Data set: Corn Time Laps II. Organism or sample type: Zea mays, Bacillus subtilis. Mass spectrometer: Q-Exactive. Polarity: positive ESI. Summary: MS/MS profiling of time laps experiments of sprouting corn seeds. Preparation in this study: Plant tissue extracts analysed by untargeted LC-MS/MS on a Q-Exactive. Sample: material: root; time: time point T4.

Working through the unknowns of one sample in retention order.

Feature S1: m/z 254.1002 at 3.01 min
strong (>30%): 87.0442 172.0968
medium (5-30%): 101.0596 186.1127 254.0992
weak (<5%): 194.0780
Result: Tentatively 2-[acetyl(2-acetyloxyethyl)amino]ethyl acetate, CC(=O)OCCN(CCOC(C)=O)C(C)=O (C10H17NO5, [M+Na]+).
Chance of each structure for C10H17NO5 [M+Na]+: 2-[acetyl(2-acetyloxyethyl)amino]ethyl acetate, CC(=O)OCCN(CCOC(C)=O)C(C)=O: 65%; not listed: 35%
Peak assignments: 87.0442: C4H7O2+; 101.0596: C5H9O2+; 172.0968: C8H14NO3+ loss of C2H3NaO2; 186.1127: C9H16NO3+ loss of CHNaO2; 194.0780: C8H13NNaO3+ loss of C2H4O2; 254.0992: precursor

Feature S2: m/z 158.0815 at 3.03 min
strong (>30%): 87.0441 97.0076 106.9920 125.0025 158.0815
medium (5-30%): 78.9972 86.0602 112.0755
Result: Best ion formula, uncertain: C7H12NO3+.

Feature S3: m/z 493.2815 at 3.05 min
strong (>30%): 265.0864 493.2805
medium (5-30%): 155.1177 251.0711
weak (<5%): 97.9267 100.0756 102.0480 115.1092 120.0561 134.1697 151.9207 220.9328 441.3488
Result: Tentatively O=C1C2c3cc(ccc3OC2c2ccc(O)cc2)C2CC(O)=NCCCN1CCCCNCCCN2 or a related isomer (C28H36N4O4, [M+H]+). This scan alone may not settle the call.
Chance of each structure for C28H36N4O4 [M+H]+: O=C1C2c3cc(ccc3OC2c2ccc(O)cc2)C2CC(O)=NCCCN1CCCCNCCCN2: 30%; O=C1CC2NCCCCNCCCN(CCCN1)C(=O)C1c3cc2ccc3OC1c1ccc(O)cc1: 7%; O=C1CC2NCCCNCCCCN(CCCN1)C(=O)C=Cc1ccc(O)c(c1)Oc1ccc2cc1: 6%; O=C1CC2NCCCNCCCCN(CCCN1)C(=O)C1c3c(cccc32)OC1c1ccc(O)cc1: 5%; not listed: 52%
Peak assignments: 100.0756: C5H10NO+; 120.0561: C6H6N3+; 155.1177: C8H15N2O+; 251.0711: C16H11O3+; 265.0864: C17H13O3+; 493.2805: precursor

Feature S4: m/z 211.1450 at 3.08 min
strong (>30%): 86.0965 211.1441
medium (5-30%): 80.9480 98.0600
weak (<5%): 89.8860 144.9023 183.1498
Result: Tentatively Cyclo(proline-leucine), CC(C)CC1NC(=O)C2CCCN2C1=O or a related isomer (C11H18N2O2, [M+H]+).
Chance of each structure for C11H18N2O2 [M+H]+: Cyclo(proline-leucine), CC(C)CC1NC(=O)C2CCCN2C1=O: 44%; not listed: 56%
Peak assignments: 86.0965: C5H12N+; 98.0600: C5H8NO+; 183.1498: C10H19N2O+ loss of CO; 211.1441: precursor

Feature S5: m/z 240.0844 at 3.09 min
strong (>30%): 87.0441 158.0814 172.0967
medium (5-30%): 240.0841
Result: Best ion formula, uncertain: C9H15NNaO5+. This ion alone may not settle the call.
Peak assignments: 87.0441: C4H7O2+; 158.0814: C7H12NO3+ loss of C2H3NaO2; 172.0967: C8H14NO3+ loss of CHNaO2; 240.0841: precursor

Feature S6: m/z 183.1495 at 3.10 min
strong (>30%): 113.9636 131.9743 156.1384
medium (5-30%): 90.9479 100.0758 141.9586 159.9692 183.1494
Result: The ion is C10H19N2O+. This scan alone may not settle the call. Much of the strong signal is not assigned to this ion.

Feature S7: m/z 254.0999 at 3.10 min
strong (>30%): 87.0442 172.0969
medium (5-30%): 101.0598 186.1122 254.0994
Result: Tentatively 2-[acetyl(2-acetyloxyethyl)amino]ethyl acetate, CC(=O)OCCN(CCOC(C)=O)C(C)=O (C10H17NO5, [M+Na]+).
Chance of each structure for C10H17NO5 [M+Na]+: 2-[acetyl(2-acetyloxyethyl)amino]ethyl acetate, CC(=O)OCCN(CCOC(C)=O)C(C)=O: 65%; not listed: 35%
Peak assignments: 87.0442: C4H7O2+; 101.0598: C5H9O2+; 172.0969: C8H14NO3+ loss of C2H3NaO2; 186.1122: C9H16NO3+ loss of CHNaO2; 254.0994: precursor

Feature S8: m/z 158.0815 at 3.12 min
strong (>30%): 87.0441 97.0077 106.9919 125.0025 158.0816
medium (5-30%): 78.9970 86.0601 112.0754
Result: Best ion formula, uncertain: C7H12NO3+.
